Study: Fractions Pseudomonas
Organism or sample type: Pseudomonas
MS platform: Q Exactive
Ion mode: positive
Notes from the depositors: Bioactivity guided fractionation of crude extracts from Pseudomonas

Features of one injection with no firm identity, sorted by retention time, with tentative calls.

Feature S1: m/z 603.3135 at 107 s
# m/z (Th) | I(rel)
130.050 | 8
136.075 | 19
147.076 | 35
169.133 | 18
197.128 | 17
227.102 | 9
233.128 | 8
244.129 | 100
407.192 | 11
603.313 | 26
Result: Likely CC(C)C(N)C(=O)N1CCCC1C(=O)NC(Cc1ccc(O)cc1)C(=O)N1CCCC1C(=O)NC(CCC(N)=O)C(=O)O or a close isomer (C29H42N6O8, [M+H]+).
Peak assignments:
130.050 = C5H8NO3+
136.075 = C8H10NO+
147.076 = C5H11N2O3+
169.133 = C9H17N2O+
197.128 = C10H17N2O2+
233.128 = C13H17N2O2+
244.129 = C10H18N3O4+
407.192 = C19H27N4O6+
603.313 = C29H43N6O8+ precursor
Structure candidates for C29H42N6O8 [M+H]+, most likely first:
CC(C)C(N)C(=O)N1CCCC1C(=O)NC(Cc1ccc(O)cc1)C(=O)N1CCCC1C(=O)NC(CCC(N)=O)C(=O)O (0.78)
not listed (0.22)

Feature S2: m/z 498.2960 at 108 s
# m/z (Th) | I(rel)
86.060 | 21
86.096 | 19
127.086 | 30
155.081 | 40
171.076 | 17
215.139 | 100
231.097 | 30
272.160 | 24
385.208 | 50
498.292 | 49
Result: Likely formula C23H39N5O7 ([M+H]+, ion C23H40N5O7+). A better scan would help confirm this.
Peak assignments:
86.060 = C4H8NO+
86.096 = C5H12N+
127.086 = C6H11N2O+
155.081 = C7H11N2O2+
171.076 = C7H11N2O3+
215.139 = C10H19N2O3+
231.097 = C9H15N2O5+
272.160 = C12H22N3O4+
385.208 = C17H29N4O6+
498.292 = C23H40N5O7+ precursor

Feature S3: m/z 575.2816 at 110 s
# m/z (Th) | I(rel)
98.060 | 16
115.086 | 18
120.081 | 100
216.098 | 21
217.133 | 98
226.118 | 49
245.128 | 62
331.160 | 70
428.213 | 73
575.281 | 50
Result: Likely NC(=O)CCC(NC(=O)C1CCCN1C(=O)C1CCCN1C(=O)C(N)Cc1ccccc1)C(=O)NC(CO)C(=O)O or a close isomer (C27H38N6O8, [M+H]+). Likely class: Polypeptides.
Peak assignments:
98.060 = C5H8NO+
115.086 = C5H11N2O+
120.081 = C8H10N+
216.098 = C8H14N3O4+
217.133 = C13H17N2O+
226.118 = C10H16N3O3+
245.128 = C14H17N2O2+
331.160 = C13H23N4O6+
428.213 = C18H30N5O7+
575.281 = C27H39N6O8+ precursor
Structure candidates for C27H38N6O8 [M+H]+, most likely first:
NC(=O)CCC(NC(=O)C1CCCN1C(=O)C1CCCN1C(=O)C(N)Cc1ccccc1)C(=O)NC(CO)C(=O)O (0.79)
not listed (0.21)

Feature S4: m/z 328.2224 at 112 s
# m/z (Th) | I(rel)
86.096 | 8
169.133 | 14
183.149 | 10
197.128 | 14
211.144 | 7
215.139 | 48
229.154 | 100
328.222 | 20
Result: Tentatively CCC(C)C(NC(=O)C1CCCN1C(=O)C(N)C(C)C)C(=O)O or a related isomer (C16H29N3O4, [M+H]+).
Peak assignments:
86.096 = C5H12N+
169.133 = C9H17N2O+
183.149 = C10H19N2O+
197.128 = C10H17N2O2+
211.144 = C11H19N2O2+
215.139 = C10H19N2O3+
229.154 = C11H21N2O3+
328.222 = C16H30N3O4+ precursor
Structure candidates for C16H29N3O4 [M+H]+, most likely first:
Ile-Pro-Val, CCC(C)C(N)C(=O)N1CCCC1C(=O)NC(C(=O)O)C(C)C (0.28)
Leu-Pro-Val, CC(C)CC(N)C(=O)N1CCCC1C(=O)NC(C(=O)O)C(C)C (0.14)
Diprotin B, CC(C)CC(NC(=O)C1CCCN1C(=O)C(N)C(C)C)C(=O)O (0.08)
CCC(C)C(NC(=O)C1CCCN1C(=O)C(N)C(C)C)C(=O)O (0.06)
not listed (0.44)

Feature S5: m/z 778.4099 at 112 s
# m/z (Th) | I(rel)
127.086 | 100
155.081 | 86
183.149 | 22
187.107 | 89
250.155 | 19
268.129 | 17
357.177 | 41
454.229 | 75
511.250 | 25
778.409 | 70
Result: Likely formula C35H55N9O11 ([M+H]+, ion C35H56N9O11+). A better scan would help confirm this.
Peak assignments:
127.086 = C6H11N2O+
155.081 = C7H11N2O2+
183.149 = C10H19N2O+
187.107 = C8H15N2O3+
250.155 = C13H20N3O2+
778.409 = C35H56N9O11+ precursor

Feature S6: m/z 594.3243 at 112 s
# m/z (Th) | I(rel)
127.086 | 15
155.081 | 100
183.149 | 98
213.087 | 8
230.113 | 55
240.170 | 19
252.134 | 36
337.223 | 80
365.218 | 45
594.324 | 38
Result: Tentatively CCC(C)C(NC(=O)C1CCCN1C(=O)CNC(=O)C1CCCN1)C(=O)N1CCCC1C(=O)NC(CC(N)=O)C(=O)O or a related isomer (C27H43N7O8, [M+H]+).
Peak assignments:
127.086 = C6H11N2O+
155.081 = C7H11N2O2+
183.149 = C10H19N2O+
240.170 = C12H22N3O2+
252.134 = C12H18N3O3+
594.324 = C27H44N7O8+ precursor
Structure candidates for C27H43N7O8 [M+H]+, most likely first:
CCC(C)C(NC(=O)C1CCCN1C(=O)CNC(=O)C1CCCN1)C(=O)N1CCCC1C(=O)NC(CC(N)=O)C(=O)O (0.70)
CC(C)CC(NC(=O)C1CCCN1C(=O)CNC(=O)C1CCCN1)C(=O)N1CCCC1C(=O)NC(CC(N)=O)C(=O)O (in silico) (0.04)
not listed (0.26)

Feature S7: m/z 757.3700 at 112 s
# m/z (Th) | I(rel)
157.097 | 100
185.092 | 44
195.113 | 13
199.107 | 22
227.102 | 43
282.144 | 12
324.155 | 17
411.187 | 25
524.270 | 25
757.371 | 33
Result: Likely formula C32H52N8O13 ([M+H]+, ion C32H53N8O13+).
Peak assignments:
157.097 = C7H13N2O2+
185.092 = C8H13N2O3+
195.113 = C10H15N2O2+
199.107 = C9H15N2O3+
757.371 = C32H53N8O13+ precursor

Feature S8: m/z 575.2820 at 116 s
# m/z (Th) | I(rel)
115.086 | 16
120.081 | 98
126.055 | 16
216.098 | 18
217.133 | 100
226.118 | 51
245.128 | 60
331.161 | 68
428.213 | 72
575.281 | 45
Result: Likely NC(=O)CCC(NC(=O)C1CCCN1C(=O)C1CCCN1C(=O)C(N)Cc1ccccc1)C(=O)NC(CO)C(=O)O or a close isomer (C27H38N6O8, [M+H]+).
Peak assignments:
115.086 = C5H11N2O+
120.081 = C8H10N+
126.055 = C6H8NO2+
216.098 = C8H14N3O4+
217.133 = C13H17N2O+
226.118 = C10H16N3O3+
245.128 = C14H17N2O2+
331.161 = C13H23N4O6+
428.213 = C18H30N5O7+
575.281 = C27H39N6O8+ precursor
Structure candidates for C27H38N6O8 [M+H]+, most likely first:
NC(=O)CCC(NC(=O)C1CCCN1C(=O)C1CCCN1C(=O)C(N)Cc1ccccc1)C(=O)NC(CO)C(=O)O (0.78)
not listed (0.22)

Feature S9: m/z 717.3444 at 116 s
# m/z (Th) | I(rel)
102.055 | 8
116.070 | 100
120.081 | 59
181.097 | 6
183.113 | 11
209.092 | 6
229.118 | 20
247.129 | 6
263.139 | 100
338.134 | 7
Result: Likely formula C34H48N6O11 ([M+H]+, ion C34H49N6O11+). A better scan would help confirm this.
Peak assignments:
102.055 = C4H8NO2+
116.070 = C5H10NO2+
120.081 = C8H10N+
181.097 = C9H13N2O2+
183.113 = C9H15N2O2+
209.092 = C10H13N2O3+
263.139 = C14H19N2O3+
338.134 = C15H20N3O6+

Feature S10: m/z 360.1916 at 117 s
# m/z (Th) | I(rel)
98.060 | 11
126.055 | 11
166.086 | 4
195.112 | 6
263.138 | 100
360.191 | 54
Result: Tentatively Pro-Pro-Phe, O=C(O)C(Cc1ccccc1)NC(=O)C1CCCN1C(=O)C1CCCN1 or a related isomer (C19H25N3O4, [M+H]+).
Peak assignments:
98.060 = C5H8NO+
126.055 = C6H8NO2+
166.086 = C9H12NO2+
195.112 = C10H15N2O2+
263.138 = C14H19N2O3+
360.191 = C19H26N3O4+ precursor
Structure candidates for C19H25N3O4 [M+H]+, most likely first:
Pro-Pro-Phe, O=C(O)C(Cc1ccccc1)NC(=O)C1CCCN1C(=O)C1CCCN1 (0.56)
Pro-Phe-Pro, O=C(NC(Cc1ccccc1)C(=O)N1CCCC1C(=O)O)C1CCCN1 (0.09)
not listed (0.35)

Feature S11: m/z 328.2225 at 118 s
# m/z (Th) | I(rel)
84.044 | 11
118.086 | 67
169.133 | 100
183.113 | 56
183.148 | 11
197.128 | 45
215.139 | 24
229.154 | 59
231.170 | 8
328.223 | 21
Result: Tentatively Ile-Pro-Val, CCC(C)C(N)C(=O)N1CCCC1C(=O)NC(C(=O)O)C(C)C or a related isomer (C16H29N3O4, [M+H]+).
Peak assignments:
84.044 = C4H6NO+
118.086 = C5H12NO2+
169.133 = C9H17N2O+
183.113 = C9H15N2O2+
183.148 = C10H19N2O+
197.128 = C10H17N2O2+
215.139 = C10H19N2O3+
229.154 = C11H21N2O3+
231.170 = C11H23N2O3+
328.223 = C16H30N3O4+ precursor
Structure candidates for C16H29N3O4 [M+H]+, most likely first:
CCC(C)C(NC(=O)C1CCCN1C(=O)C(N)C(C)C)C(=O)O (0.29)
Diprotin B, CC(C)CC(NC(=O)C1CCCN1C(=O)C(N)C(C)C)C(=O)O (0.26)
Ile-Pro-Val, CCC(C)C(N)C(=O)N1CCCC1C(=O)NC(C(=O)O)C(C)C (0.05)
not listed (0.40)

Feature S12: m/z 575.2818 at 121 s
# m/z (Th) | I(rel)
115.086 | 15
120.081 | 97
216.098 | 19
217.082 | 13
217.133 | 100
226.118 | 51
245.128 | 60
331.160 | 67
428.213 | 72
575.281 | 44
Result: Likely NC(=O)CCC(NC(=O)C1CCCN1C(=O)C1CCCN1C(=O)C(N)Cc1ccccc1)C(=O)NC(CO)C(=O)O or a close isomer (C27H38N6O8, [M+H]+).
Peak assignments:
115.086 = C5H11N2O+
120.081 = C8H10N+
216.098 = C8H14N3O4+
217.133 = C13H17N2O+
226.118 = C10H16N3O3+
245.128 = C14H17N2O2+
331.160 = C13H23N4O6+
428.213 = C18H30N5O7+
575.281 = C27H39N6O8+ precursor
Structure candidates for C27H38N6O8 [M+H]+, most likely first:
NC(=O)CCC(NC(=O)C1CCCN1C(=O)C1CCCN1C(=O)C(N)Cc1ccccc1)C(=O)NC(CO)C(=O)O (0.78)
not listed (0.22)

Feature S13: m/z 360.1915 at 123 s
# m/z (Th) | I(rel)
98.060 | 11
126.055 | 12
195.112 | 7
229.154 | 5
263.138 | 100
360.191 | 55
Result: Tentatively Pro-Pro-Phe, O=C(O)C(Cc1ccccc1)NC(=O)C1CCCN1C(=O)C1CCCN1 or a related isomer (C19H25N3O4, [M+H]+).
Peak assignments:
98.060 = C5H8NO+
126.055 = C6H8NO2+
195.112 = C10H15N2O2+
229.154 = C11H21N2O3+
263.138 = C14H19N2O3+
360.191 = C19H26N3O4+ precursor
Structure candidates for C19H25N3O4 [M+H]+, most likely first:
Pro-Pro-Phe, O=C(O)C(Cc1ccccc1)NC(=O)C1CCCN1C(=O)C1CCCN1 (0.55)
Pro-Phe-Pro, O=C(NC(Cc1ccccc1)C(=O)N1CCCC1C(=O)O)C1CCCN1 (0.09)
not listed (0.36)

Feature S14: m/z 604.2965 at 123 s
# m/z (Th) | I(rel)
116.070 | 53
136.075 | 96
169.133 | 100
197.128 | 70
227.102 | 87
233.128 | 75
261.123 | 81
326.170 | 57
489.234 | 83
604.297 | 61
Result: Likely beta-casochemotide-1, CC(C)C(NC(=O)C1CCCN1C(=O)C(N)Cc1ccc(O)cc1)C(=O)NC(CCC(=O)O)C(=O)N1CCCC1C(=O)O or a close isomer (C29H41N5O9, [M+H]+). Likely class: Polypeptides.
Peak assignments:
116.070 = C5H10NO2+
136.075 = C8H10NO+
169.133 = C9H17N2O+
197.128 = C10H17N2O2+
227.102 = C10H15N2O4+
233.128 = C13H17N2O2+
261.123 = C14H17N2O3+
326.170 = C15H24N3O5+
489.234 = C24H33N4O7+
604.297 = C29H42N5O9+ precursor
Structure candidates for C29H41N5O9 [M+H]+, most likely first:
beta-casochemotide-1, CC(C)C(NC(=O)C1CCCN1C(=O)C(N)Cc1ccc(O)cc1)C(=O)NC(CCC(=O)O)C(=O)N1CCCC1C(=O)O (0.79)
not listed (0.21)

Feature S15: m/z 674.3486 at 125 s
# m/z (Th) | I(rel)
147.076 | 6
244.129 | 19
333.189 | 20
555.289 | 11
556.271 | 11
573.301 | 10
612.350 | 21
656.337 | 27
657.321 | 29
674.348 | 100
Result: Tentative composition C30H49N7NaO9+.
Peak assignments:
147.076 = C5H11N2O3+
612.350 = C29H47N7NaO6+
656.337 = C30H47N7NaO8+
657.321 = C30H46N6NaO9+
674.348 = C30H49N7NaO9+ precursor
